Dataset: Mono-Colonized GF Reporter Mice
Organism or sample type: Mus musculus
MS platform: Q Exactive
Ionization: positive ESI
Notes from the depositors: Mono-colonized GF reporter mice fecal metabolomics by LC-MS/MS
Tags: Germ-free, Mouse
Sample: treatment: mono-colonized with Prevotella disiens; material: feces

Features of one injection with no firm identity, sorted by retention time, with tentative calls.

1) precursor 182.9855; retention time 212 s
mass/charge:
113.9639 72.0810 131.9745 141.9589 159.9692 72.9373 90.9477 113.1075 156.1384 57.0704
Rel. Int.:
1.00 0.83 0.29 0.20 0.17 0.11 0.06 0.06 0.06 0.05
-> Probably not a sample metabolite as such: iron adduct ion, FeC5H7N2O2+.

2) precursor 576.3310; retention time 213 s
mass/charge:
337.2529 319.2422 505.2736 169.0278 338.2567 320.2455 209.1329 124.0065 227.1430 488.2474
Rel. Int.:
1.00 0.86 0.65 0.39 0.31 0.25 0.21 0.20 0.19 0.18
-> No confident formula. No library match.

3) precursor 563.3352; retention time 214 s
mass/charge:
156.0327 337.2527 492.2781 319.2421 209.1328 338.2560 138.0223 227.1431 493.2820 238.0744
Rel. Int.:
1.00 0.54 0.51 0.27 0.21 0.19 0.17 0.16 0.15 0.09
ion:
[C3H10NO4S+] - [C27H42NO5S+ (loss of H9NO3)] - - - [C3H8NO3S+] [C16H19O+] - [C8H16NO5S+ from *C(C)CCC(=O)NC(CO)CS(=O)(=O)O]
-> [M+NH4]+ of C27H47NO8S, probably CC(CCC(=O)NC(CO)CS(=O)(=O)O)C1CCC2C3C(O)CC4CC(O)CCC4(C)C3CC(O)C12C. Likely class: Steroids and steroid derivatives.
Candidates for C27H47NO8S [M+NH4]+, with the chance of each: 70% CC(CCC(=O)NC(CO)CS(=O)(=O)O)C1CCC2C3C(O)CC4CC(O)CCC4(C)C3CC(O)C12C; 30% other

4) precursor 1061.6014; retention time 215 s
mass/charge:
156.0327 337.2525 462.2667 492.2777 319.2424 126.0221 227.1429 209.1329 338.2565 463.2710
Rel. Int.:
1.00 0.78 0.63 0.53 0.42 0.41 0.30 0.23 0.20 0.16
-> No confident formula. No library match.

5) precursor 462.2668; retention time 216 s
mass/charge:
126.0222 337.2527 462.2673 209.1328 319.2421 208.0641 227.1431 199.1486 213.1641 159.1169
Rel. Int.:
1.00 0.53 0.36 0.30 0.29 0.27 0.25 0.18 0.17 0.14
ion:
[C2H8NO3S+] [C24H33O+] [C26H40NO4S+ precursor] [C16H17+] [C24H31+] [C7H14NO4S+] [C16H19O+] [C15H19+] [C16H21+] [C12H15+]
-> Tentative composition C26H40NO4S+.

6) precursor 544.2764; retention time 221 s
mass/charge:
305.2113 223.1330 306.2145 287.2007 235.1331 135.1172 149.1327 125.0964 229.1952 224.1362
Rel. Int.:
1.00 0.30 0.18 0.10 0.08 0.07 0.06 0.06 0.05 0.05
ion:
[C19H29O3+] [C13H19O3+] - [C19H27O2+] [C14H19O3+] [C10H15+] [C11H17+] [C8H13O+] [C17H25+] -
-> Tentative composition C26H42NO11+.

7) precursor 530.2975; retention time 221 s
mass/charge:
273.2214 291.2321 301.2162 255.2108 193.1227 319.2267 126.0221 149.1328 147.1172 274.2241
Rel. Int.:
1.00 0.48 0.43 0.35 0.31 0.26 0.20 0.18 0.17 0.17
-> Fragments with one fitting formula: 149.1328 C11H17+, 147.1172 C11H15+. No confident formula. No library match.

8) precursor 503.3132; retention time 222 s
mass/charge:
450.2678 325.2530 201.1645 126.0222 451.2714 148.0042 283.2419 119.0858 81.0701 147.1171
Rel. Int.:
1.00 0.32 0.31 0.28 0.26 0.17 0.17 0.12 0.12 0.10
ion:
[C25H40NO4S+ (loss of 2 H2O + NH3)] [C23H33O+] [C15H21+] [C2H8NO3S+] - - - [C9H11+] [C6H9+] [C11H15+]
-> [M+NH4]+ of C25H43NO6S; probably CC(CC(=O)NCCS(=O)(=O)O)C1CCC2C3C(O)CC4CC(O)CCC4(C)C3CCC12C or a near isomer. Likely class: Steroids and steroid derivatives.
Candidates for C25H43NO6S [M+NH4]+, with the chance of each: 31% CC(CC(=O)NCCS(=O)(=O)O)C1CCC2C3C(O)CC4CC(O)CCC4(C)C3CCC12C; 7% CC(CC(=O)NCCS(=O)(=O)O)C1CCC2C1C(C)CC1C2C(O)CC2CC(O)CCC21C; 62% other

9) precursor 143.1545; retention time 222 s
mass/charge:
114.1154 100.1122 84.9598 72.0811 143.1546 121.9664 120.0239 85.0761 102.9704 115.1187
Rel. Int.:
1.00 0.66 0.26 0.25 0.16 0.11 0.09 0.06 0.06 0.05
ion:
- [C6H14N+ (loss of C2H5N)] - [C4H10N+ (loss of C4H9N)] [C8H19N2+ precursor] - - [C4H9N2+ (loss of C4H10)] - -
-> C8H19N2+; most likely C8H18N2 as [M+H]+. No structure assigned.

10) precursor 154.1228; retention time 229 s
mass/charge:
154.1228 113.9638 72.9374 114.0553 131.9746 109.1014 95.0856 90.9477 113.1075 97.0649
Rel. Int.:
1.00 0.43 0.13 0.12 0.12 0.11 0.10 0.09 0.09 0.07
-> Tentative composition C9H16NO+. A better scan would help confirm this.

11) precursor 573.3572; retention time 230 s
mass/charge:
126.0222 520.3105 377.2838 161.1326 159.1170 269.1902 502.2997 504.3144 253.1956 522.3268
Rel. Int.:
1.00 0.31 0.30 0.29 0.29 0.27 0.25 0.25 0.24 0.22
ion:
[C2H8NO3S+] [C29H46NO5S+ (loss of 2 H2O + NH3)] - [C12H17+] [C12H15+] [C19H25O+] [C29H44NO4S+ (loss of H9NO3)] - [C19H25+] -
-> C29H53N2O7S+; most likely C29H49NO7S as [M+NH4]+. No structure assigned. Likely class: Steroids and steroid derivatives.

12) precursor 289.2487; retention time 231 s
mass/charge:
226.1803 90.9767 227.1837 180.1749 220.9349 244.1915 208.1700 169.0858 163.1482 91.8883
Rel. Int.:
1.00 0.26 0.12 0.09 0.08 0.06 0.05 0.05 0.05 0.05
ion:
[C13H24NO2+ (loss of C2H9NO)] - - [C12H22N+] - [C13H26NO3+ (loss of C2H7N)] [C13H22NO+ (loss of C2H11NO2)] - [C12H19+] -
-> Tentative composition C15H33N2O3+.

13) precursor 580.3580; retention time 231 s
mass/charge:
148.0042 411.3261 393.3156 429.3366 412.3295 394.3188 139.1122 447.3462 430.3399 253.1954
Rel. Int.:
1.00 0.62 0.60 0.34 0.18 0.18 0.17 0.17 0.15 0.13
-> Fragments with one fitting formula: 139.1122 C9H15O+. No confident formula. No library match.

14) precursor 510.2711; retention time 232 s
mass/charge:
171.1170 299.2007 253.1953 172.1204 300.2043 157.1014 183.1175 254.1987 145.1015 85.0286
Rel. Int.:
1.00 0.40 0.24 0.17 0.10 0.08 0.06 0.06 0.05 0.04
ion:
[C13H15+] [C20H27O2+] [C19H25+] - - [C12H13+] [C14H15+] - [C11H13+] -
-> Tentative composition C26H40NO9+.

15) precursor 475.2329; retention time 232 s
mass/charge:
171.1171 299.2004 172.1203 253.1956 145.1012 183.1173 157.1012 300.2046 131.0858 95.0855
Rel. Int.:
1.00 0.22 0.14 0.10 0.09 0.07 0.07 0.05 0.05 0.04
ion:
[C13H15+] [C20H27O2+] - [C19H25+] [C11H13+] [C14H15+] [C12H13+] - [C10H11+] [C7H11+]
-> C26H35O8+; most likely C26H34O8 as [M+H]+. No structure assigned.

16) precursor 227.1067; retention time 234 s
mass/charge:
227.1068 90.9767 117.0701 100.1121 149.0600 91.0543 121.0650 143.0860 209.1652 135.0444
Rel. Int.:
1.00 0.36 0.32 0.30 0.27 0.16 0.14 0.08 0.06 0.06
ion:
[C15H15O2+ precursor] - [C9H9+] - [C9H9O2+ (loss of C6H6)] [C7H7+] [C8H9O+] [C11H11+ (loss of C4H4O2)] - [C8H7O2+ (loss of C7H8)]
-> C15H15O2+; most likely C15H14O2 as [M+H]+. No structure assigned.
Candidates for C15H14O2 [M+H]+, with the chance of each: 47% Pinosylvin methyl ether, COc1cc(O)cc(C=Cc2ccccc2)c1; 53% other

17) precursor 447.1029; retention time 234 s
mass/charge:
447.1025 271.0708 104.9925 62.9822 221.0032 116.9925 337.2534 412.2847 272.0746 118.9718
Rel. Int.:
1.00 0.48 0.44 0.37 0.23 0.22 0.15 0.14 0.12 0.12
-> Losses from the precursor: C6H8O6 to 271.0708. No confident formula. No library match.

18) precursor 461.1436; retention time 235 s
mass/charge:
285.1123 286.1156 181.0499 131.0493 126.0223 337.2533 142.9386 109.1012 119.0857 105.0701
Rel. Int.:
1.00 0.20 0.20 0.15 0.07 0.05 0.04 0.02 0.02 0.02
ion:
[C17H17O4+] - [C9H9O4+] [C9H7O+] - - - - - -
-> C23H25O10+; most likely C23H24O10 as [M+H]+. No structure assigned. Likely class: Flavonoids.

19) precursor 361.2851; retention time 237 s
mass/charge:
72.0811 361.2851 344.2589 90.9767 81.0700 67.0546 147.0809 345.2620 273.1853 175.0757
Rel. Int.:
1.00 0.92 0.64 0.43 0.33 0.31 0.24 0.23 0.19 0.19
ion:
[C4H10N+] [C22H37N2O2+ precursor] [C22H34NO2+ (loss of NH3)] - [C6H9+] [C5H7+] [C10H11O+] - [C18H25O2+ (loss of C4H12N2)] [C11H11O2+]
-> C22H37N2O2+; most likely C22H36N2O2 as [M+H]+. No structure assigned.

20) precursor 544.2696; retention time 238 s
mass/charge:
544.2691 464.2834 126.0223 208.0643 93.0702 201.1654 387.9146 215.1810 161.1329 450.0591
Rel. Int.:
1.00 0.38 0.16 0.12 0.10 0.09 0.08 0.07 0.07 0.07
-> Fragments with one fitting formula: 161.1329 C12H17+, 93.0702 C7H9+. No confident formula. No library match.

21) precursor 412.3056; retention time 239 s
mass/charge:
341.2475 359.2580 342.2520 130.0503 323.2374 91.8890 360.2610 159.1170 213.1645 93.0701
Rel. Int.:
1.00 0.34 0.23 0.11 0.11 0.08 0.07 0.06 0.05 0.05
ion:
[C23H33O2+ (loss of H9NO3)] [C23H35O3+ (loss of 2 H2O + NH3)] - - [C23H31O+ (loss of H11NO4)] - - [C12H15+] [C16H21+] [C7H9+]
-> Tentatively Norcholic acid, CC(CC(=O)O)C1CCC2C3C(O)CC4CC(O)CCC4(C)C3CC(O)C12C (C23H38O5, [M+NH4]+). Likely class: Steroids and steroid derivatives.
Candidates for C23H38O5 [M+NH4]+, with the chance of each: 60% Norcholic acid, CC(CC(=O)O)C1CCC2C3C(O)CC4CC(O)CCC4(C)C3CC(O)C12C; 8% Noravicholic acid, CC(CC(=O)O)C1C(O)CC2C3C(O)CC4CC(O)CCC4(C)C3CCC21C; 5% CC(CCC(=O)O)C1CCC2C1C(O)CC1C2C(O)CC2CC(O)CCC21C; 3% CC12CCC(O)CC1CC(O)C1C2CC(O)C2(C)C(CCCC(=O)O)CCC12; 3% CC(CCC(=O)O)C1CCC2C3C(O)CC4CC(O)CCC4C3CC(O)C12C; 21% other

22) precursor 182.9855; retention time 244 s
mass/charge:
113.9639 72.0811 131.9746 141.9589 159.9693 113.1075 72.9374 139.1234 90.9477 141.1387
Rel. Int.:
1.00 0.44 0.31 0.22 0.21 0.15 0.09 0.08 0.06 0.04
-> Probably not a sample metabolite as such: iron adduct ion, FeC5H7N2O2+.

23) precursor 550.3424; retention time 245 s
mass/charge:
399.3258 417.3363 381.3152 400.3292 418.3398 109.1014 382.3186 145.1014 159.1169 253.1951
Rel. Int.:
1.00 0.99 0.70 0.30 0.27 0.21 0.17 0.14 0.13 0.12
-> Composition C27H52NO8S+; not identified further.

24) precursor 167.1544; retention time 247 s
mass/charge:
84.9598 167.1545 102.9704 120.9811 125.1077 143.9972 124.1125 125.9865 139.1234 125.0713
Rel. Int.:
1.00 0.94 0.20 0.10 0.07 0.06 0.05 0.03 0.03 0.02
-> Tentative composition C10H19N2+. May be an in-source fragment. Some main peaks are unassigned, so the spectrum may be mixed.

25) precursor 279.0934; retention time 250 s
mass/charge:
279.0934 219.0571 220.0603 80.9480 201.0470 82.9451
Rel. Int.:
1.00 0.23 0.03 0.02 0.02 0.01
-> Tentative composition C18H16OP+.

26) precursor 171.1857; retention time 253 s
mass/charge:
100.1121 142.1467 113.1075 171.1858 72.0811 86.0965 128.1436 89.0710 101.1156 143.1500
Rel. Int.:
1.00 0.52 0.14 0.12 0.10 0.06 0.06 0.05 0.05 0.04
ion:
[C6H14N+ (loss of C4H9N)] - [C6H13N2+ (loss of C4H10)] [C10H23N2+ precursor] [C4H10N+ (loss of C6H13N)] [C5H12N+ (loss of C5H11N)] [C8H18N+ (loss of C2H5N)] - - -
-> C10H23N2+; most likely C10H22N2 as [M+H]+. No structure assigned.
Candidates for C10H22N2 [M+H]+, with the chance of each: 17% N,N,N',N'-tetraethylethene-1,2-diamine, CCN(C=CN(CC)CC)CC; 83% other

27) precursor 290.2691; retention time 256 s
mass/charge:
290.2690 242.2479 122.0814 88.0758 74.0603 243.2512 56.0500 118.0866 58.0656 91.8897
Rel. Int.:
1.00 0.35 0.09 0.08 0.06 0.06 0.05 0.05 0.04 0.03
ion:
[C16H36NO3+ precursor] [C15H32NO+ (loss of CH4O2)] [C4H12NO3+] [C4H10NO+] [C3H8NO+] - [C3H6N+] [C5H12NO2+] [C3H8N+] -
-> C16H36NO3+; most likely C16H35NO3 as [M+H]+. No structure assigned. Likely class: Organonitrogen compounds.
Candidates for C16H35NO3 [M+H]+, with the chance of each: 49% N,N-bis(2-hydroxyethyl)dodecan-1-amine oxide, CCCCCCCCCCCC[N+]([O-])(CCO)CCO; 51% other

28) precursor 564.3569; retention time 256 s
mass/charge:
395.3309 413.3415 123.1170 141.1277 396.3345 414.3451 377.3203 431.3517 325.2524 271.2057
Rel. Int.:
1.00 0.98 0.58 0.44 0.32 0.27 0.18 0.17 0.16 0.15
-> C28H54NO8S+; most likely C28H50O8S as [M+NH4]+. No structure assigned.

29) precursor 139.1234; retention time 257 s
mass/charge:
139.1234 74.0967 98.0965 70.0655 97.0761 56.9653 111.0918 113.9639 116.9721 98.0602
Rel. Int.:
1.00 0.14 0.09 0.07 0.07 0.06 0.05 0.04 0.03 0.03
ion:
[C8H15N2+ precursor] [C4H12N+ (loss of C4H3N)] [C6H12N+ (loss of C2H3N)] [C4H8N+ (loss of C4H7N)] [C5H9N2+ (loss of C3H6)] - [C6H11N2+ (loss of C2H4)] - - -
-> Tentative composition C8H15N2+. The call may need more than this one scan.

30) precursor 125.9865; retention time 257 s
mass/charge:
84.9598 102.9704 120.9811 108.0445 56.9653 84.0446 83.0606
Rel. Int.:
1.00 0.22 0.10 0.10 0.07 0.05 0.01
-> Probably not a sample metabolite as such: calcium adduct ion, CaC3H4NO2+.

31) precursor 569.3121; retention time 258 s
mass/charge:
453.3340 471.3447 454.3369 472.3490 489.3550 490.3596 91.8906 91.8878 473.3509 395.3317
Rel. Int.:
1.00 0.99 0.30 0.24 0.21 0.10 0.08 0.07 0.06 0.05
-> C28H50NaO8S+; most likely C28H50O8S as [M+Na]+. No structure assigned.

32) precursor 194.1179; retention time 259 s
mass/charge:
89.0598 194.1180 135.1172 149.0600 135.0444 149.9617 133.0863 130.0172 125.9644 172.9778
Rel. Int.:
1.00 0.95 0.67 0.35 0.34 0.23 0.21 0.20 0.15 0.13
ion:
- [C11H16NO2+ precursor] [C10H15+ (loss of CHNO2)] [C9H9O2+ (loss of C2H7N)] [C8H7O2+ (loss of C3H9N)] - - - - -
-> Tentative composition C11H16NO2+. A better scan would help confirm this.
Candidates, with the chance of each: 24% (3-carboxyphenyl)methyl-trimethylazanium, C[N+](C)(C)Cc1cccc(C(=O)O)c1 as [M]+; 13% (4-carboxyphenyl)methyl-trimethylazanium, C[N+](C)(C)Cc1ccc(C(=O)O)cc1 as [M]+; 5% 1,3-Benzodioxolylbutanamine, CCC(N)Cc1ccc2c(c1)OCO2 as [M+H]+; 58% other

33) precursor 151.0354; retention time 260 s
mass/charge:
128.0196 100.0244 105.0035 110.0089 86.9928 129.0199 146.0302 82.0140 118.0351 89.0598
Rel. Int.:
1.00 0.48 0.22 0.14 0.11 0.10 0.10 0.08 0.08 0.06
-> Probably not a sample metabolite as such: magnesium adduct ion, MgC5H7N2O2+.

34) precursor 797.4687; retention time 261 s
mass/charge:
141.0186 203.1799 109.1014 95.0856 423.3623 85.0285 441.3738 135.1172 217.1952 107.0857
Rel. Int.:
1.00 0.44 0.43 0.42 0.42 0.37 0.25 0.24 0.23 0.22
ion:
[C6H5O4+] [C15H23+] [C8H13+] [C7H11+] [C30H47O+] [C4H5O2+] [C30H49O2+] [C10H15+] [C16H25+] [C8H11+]
-> Tentatively Soyasaponin III, CC1(C)CC(O)C2(C)CCC3(C)C(=CCC4C5(C)CCC(OC6OC(C(=O)O)C(O)C(O)C6OC6OC(CO)C(O)C(O)C6O)C(C)(CO)C5CCC43C)C2C1 or a related isomer (C42H68O14, [M+H]+).
Candidates for C42H68O14 [M+H]+, with the chance of each: 29% Soyasaponin III, CC1(C)CC(O)C2(C)CCC3(C)C(=CCC4C5(C)CCC(OC6OC(C(=O)O)C(O)C(O)C6OC6OC(CO)C(O)C(O)C6O)C(C)(CO)C5CCC43C)C2C1; 71% other
